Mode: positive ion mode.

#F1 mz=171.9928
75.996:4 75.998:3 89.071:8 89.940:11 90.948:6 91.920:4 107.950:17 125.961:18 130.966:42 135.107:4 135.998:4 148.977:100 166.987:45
Reads as inorganic or metal-containing ion. Confidence 0.80. Eluted at 435 s.

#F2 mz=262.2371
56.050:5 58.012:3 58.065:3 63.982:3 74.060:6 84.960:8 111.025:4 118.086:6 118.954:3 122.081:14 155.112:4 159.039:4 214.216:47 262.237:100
Ion formula probably C14H32NO3+. Confidence 0.78. Eluted at 448 s.
Possible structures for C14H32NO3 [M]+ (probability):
CCCCCCCCCC[N+](O)(CCO)CCO (in silico): 12%
not listed: 88%
Peak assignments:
56.050 C3H6N+
58.065 C3H8N+
74.060 C3H8NO+ loss of C11H24O2
118.086 C5H12NO2+ loss of C9H20O
122.081 C4H12NO3+ loss of C10H20
214.216 C13H28NO+ loss of CH4O2
262.237 C14H32NO3+ precursor

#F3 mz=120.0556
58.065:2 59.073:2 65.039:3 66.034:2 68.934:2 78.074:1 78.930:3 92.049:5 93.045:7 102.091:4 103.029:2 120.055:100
Likely formula C6H5N3 ([M+H]+, ion C6H6N3+). Eluted at 444 s.

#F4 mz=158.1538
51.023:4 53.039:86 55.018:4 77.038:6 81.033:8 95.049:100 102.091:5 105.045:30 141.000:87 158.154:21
Ion formula probably C9H20NO+. Some main peaks are unassigned, so the spectrum may be mixed. Eluted at 435 s.

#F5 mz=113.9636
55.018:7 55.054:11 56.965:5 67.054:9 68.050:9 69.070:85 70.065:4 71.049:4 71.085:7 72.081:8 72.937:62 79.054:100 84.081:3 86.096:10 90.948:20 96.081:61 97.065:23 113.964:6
Reads as iron adduct ion (FeC2H4NO+). Confidence 0.97. Eluted at 418 s.

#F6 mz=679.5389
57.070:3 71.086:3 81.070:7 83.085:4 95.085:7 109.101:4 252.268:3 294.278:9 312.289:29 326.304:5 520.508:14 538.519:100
Likely the lipid PE-Cer 34:0;O3 (C36H75N2O7P, [M+H]+). Confidence 0.88. Eluted at 423 s.
Peak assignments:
81.070 C6H9+
83.085 C6H11+
95.085 C7H11+
109.101 C8H13+
312.289 C19H38NO2+
326.304 C20H40NO2+
520.508 C34H66NO2+ loss of C2H10NO5P
538.519 C34H68NO3+ loss of C2H8NO4P

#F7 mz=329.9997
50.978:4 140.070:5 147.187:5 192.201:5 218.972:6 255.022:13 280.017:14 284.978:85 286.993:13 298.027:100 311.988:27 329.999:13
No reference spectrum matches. Ranked ion formulas (unconfirmed): C14H8N3O3S2+, score 0.66; C14H10FKNO3S+, score 0.10. The first would be C14H7N3O3S2 as [M+H]+. Assuming C14H8N3O3S2+: fragment formulas: 298.027 C14H8N3O3S+, 286.993 C13H7N2O2S2+, 255.022 C13H7N2O2S+. Losses from the precursor: H2O to 311.988, HNCO to 286.993, CH3NO to 284.978. Eluted at 423 s.

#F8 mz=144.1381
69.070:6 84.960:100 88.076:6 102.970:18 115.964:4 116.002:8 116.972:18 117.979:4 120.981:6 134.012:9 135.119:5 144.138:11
Ion formula probably C8H18NO+. Some main peaks are unassigned, so the spectrum may be mixed. Eluted at 441 s.

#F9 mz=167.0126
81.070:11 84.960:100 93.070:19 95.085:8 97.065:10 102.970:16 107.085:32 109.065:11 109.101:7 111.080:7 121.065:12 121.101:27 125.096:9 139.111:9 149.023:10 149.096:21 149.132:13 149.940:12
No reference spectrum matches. No confident formula. Eluted at 419 s.

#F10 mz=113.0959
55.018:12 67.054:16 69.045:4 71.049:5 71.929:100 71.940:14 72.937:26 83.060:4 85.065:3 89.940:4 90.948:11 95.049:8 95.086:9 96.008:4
Likely formula C7H12O ([M+H]+, ion C7H13O+). Some main peaks are unassigned, so the spectrum may be mixed. Eluted at 415 s.

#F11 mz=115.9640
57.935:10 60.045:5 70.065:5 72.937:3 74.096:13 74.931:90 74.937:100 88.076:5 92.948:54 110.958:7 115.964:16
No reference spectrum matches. No confident formula. Eluted at 438 s.

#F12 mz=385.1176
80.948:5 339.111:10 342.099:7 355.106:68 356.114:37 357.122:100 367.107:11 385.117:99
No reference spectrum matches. Ranked ion formulas (unconfirmed): C23H17N2O4+, score 0.86. The first would be C23H16N2O4 as [M+H]+. Assuming C23H17N2O4+: fragments: 367.107 C23H15N2O3+, 357.122 C22H17N2O3+, 355.106 C22H15N2O3+, 339.111 C22H15N2O2+. Losses from the precursor: H2O to 367.107, CO to 357.122, CH2O to 355.106. Eluted at 442 s.

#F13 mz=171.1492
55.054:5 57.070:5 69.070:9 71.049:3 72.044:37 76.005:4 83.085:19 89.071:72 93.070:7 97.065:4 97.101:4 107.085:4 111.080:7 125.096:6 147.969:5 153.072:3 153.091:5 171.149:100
Tentatively 3-Cyclohexyl-1,1-dimethylurea, CN(C)C(=O)NC1CCCCC1 or a related isomer (C9H18N2O, [M+H]+). Confidence 0.55. Eluted at 424 s.
Possible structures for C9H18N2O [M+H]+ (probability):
3-Cyclohexyl-1,1-dimethylurea, CN(C)C(=O)NC1CCCCC1: 30%
not listed: 70%
Peak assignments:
55.054 C4H7+ loss of C5H12N2O
57.070 C4H9+ loss of C5H10N2O
69.070 C5H9+ loss of C4H10N2O
71.049 C4H7O+ loss of C5H12N2
72.044 C3H6NO+ loss of C6H13N
83.085 C6H11+ loss of C3H8N2O
89.071 C3H9N2O+ loss of C6H10
93.070 C7H9+ loss of C2H10N2O
97.065 C6H9O+ loss of C3H10N2
97.101 C7H13+ loss of C2H6N2O
107.085 C8H11+ loss of CH8N2O
111.080 C7H11O+ loss of C2H8N2
125.096 C8H13O+ loss of CH6N2
171.149 C9H19N2O+ precursor

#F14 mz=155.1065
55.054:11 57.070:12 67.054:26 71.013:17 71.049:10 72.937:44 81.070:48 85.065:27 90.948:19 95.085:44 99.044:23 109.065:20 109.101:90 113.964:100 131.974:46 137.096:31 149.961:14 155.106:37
Likely formula C9H14O2 ([M+H]+, ion C9H15O2+). Confidence 0.84. Eluted at 415 s.
Peak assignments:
55.054 C4H7+ loss of C5H8O2
57.070 C4H9+ loss of C5H6O2
67.054 C5H7+ loss of C4H8O2
71.013 C3H3O2+ loss of C6H12
71.049 C4H7O+ loss of C5H8O
81.070 C6H9+ loss of C3H6O2
85.065 C5H9O+ loss of C4H6O
95.085 C7H11+ loss of C2H4O2
99.044 C5H7O2+ loss of C4H8
109.065 C7H9O+ loss of C2H6O
109.101 C8H13+ loss of CH2O2
137.096 C9H13O+ loss of H2O
155.106 C9H15O2+ precursor

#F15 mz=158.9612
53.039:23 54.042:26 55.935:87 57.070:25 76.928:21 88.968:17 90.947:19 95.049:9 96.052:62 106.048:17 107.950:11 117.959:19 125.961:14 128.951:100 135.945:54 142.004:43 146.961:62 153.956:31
Reads as inorganic or metal-containing ion. Confidence 0.80. Eluted at 420 s.

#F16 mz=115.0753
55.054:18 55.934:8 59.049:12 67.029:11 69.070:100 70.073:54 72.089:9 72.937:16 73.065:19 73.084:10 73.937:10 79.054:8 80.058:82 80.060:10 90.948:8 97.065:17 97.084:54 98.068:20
Likely formula C6H10O2 ([M+H]+, ion C6H11O2+). Eluted at 444 s.

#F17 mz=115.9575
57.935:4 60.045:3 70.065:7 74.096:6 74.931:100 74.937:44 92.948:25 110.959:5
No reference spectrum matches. No confident formula. Eluted at 424 s.

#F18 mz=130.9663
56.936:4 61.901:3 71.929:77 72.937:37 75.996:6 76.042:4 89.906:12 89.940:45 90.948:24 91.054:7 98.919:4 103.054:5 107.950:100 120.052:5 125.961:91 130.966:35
Reads as inorganic or metal-containing ion. Confidence 0.80. Eluted at 428 s.

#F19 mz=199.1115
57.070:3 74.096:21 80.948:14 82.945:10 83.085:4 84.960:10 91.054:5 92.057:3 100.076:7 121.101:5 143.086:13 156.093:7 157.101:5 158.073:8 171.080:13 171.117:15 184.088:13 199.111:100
The ion is C14H15O+. Confidence 0.93. Eluted at 427 s.
Possible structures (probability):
Acylfulvene, CC1=CC2=C(C)C3(CC3)C(C)(O)C(=O)C2=C1 as [M+H-H2O]+: 30%
4-ethylidene-3-(3-methylphenyl)cyclopent-2-en-1-one, CC=C1CC(=O)C=C1c1cccc(C)c1 as [M+H]+: 4%
7-ethyl-9H-benzo[7]annulene-2-carbaldehyde, CCC1=CCc2cc(C=O)ccc2C=C1 as [M+H]+: 4%
not listed: 62%
Peak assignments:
57.070 C4H9+ loss of C10H6O
83.085 C6H11+ loss of C8H4O
91.054 C7H7+ loss of C7H8O
143.086 C11H11+ loss of C3H4O
156.093 C12H12+•
157.101 C12H13+ loss of C2H2O
158.073 C11H10O+•
171.080 C12H11O+ loss of C2H4
171.117 C13H15+ loss of CO
184.088 C13H12O+•
199.111 C14H15O+ precursor

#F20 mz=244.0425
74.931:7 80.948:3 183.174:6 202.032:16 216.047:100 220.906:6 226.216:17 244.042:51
Ion formula probably C13H10NO2S+. Confidence 0.56. Eluted at 448 s.
Peak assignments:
202.032 C11H8NOS+ loss of C2H2O
216.047 C12H10NOS+ loss of CO
244.042 C13H10NO2S+ precursor

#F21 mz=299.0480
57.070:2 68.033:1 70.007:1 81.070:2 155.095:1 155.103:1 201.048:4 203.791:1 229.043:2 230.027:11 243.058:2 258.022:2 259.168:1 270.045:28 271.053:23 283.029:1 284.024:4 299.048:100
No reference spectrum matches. Ranked ion formulas (unconfirmed): C15H11N2O3S+, score 0.89. The first would be C15H10N2O3S as [M+H]+. Assuming C15H11N2O3S+: peaks explained: 271.053 C14H11N2O2S+, 258.022 C13H8NO3S+, 243.058 C13H11N2OS+, 230.027 C12H8NO2S+, 229.043 C12H9N2OS+, 201.048 C11H9N2S+. Losses from the precursor: CO to 271.053. Eluted at 430 s.

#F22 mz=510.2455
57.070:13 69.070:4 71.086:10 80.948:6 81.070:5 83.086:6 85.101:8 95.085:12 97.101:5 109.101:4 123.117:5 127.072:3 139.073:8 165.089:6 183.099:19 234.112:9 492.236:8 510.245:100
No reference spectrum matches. Ranked ion formulas (unconfirmed): C27H37NNaO7+, score 0.68. The first would be C27H37NO7 as [M+Na]+. Assuming C27H37NNaO7+: assigned ions: 492.236 C27H35NNaO6+, 234.112 C13H16NO3+, 183.099 C8H16NaO3+, 165.089 C8H14NaO2+, 139.073 C6H12NaO2+, 127.072 C5H12NaO2+, 123.117 C9H15+, 109.101 C8H13+, 97.101 C7H13+, 95.085 C7H11+, 85.101 C6H13+, 83.086 C6H11+, 81.070 C6H9+, 71.086 C5H11+, 69.070 C5H9+, 57.070 C4H9+. Eluted at 416 s.

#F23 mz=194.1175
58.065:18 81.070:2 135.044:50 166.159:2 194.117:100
Tentatively (4-carboxyphenyl)methyl-trimethylazanium, C[N+](C)(C)Cc1ccc(C(=O)O)cc1 or a related isomer (C11H16NO2, [M]+). Confidence 0.52. Eluted at 447 s.
Possible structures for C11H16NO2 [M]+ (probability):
(4-carboxyphenyl)methyl-trimethylazanium, C[N+](C)(C)Cc1ccc(C(=O)O)cc1: 34%
(3-carboxyphenyl)methyl-trimethylazanium, C[N+](C)(C)Cc1cccc(C(=O)O)c1: 6%
not listed: 60%
Peak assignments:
58.065 C3H8N+ loss of C8H8O2
81.070 C6H9+ loss of C5H7NO2
135.044 C8H7O2+ loss of C3H9N
194.117 C11H16NO2+ precursor

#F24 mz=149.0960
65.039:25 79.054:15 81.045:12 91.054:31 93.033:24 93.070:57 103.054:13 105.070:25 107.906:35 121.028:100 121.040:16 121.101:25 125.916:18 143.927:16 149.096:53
The ion is C10H13O+. Confidence 1.00. Eluted at 415 s.
Possible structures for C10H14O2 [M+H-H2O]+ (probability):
Perillic acid, C=C(C)C1CC=C(C(=O)O)CC1: 13%
not listed: 87%
Peak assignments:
65.039 C5H5+ loss of C5H8O
79.054 C6H7+ loss of C4H6O
91.054 C7H7+ loss of C3H6O
93.033 C6H5O+ loss of C4H8
93.070 C7H9+ loss of C3H4O
103.054 C8H7+ loss of C2H6O
105.070 C8H9+ loss of C2H4O
121.101 C9H13+ loss of CO
149.096 C10H13O+ precursor

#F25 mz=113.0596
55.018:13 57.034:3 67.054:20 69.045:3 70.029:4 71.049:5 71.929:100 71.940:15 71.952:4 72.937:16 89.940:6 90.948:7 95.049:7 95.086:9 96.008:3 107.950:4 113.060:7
Likely formula C6H8O2 ([M+H]+, ion C6H9O2+). Some main peaks are unassigned, so the spectrum may be mixed. Eluted at 415 s.

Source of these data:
Source: Bacteroides thetaiotaomicron
Genotype: wild type
Treatment: alkyne palmitic acid
Strain: VPI-5482
Method: positive mode, data-dependent MS2
Dataset: Labeled B. thetaiotaomicron sphingolipids and host systems
Repository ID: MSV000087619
